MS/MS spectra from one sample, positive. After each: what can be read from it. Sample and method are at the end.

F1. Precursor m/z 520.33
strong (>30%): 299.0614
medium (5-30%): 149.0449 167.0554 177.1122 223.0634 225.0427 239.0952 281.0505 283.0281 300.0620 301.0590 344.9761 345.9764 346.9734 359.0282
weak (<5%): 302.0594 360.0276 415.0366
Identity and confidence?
Reads as siloxane background ion. Retention time: 69.3 min.

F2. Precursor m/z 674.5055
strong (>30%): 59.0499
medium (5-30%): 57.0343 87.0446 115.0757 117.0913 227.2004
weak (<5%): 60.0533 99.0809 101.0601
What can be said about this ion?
Small ions: 117.0913 C6H13O2+, 59.0499 C3H7O+, 57.0343 C3H5O+. Retention time: 69.2 min.

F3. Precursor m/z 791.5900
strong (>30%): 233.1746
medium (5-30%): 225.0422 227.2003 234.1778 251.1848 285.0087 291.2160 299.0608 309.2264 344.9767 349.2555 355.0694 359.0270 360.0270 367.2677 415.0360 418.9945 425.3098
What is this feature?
Ion formula probably C39H84NO14+. What was isolated is the M+1 isotope of that ion. Retention time: 69.2 min.

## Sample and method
Sample origin: Theonella swinhoei
MS platform: Q Exactive
Preparation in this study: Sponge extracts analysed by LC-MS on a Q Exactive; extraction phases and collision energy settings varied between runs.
Title: Theonella swinhoei (white chemotype)
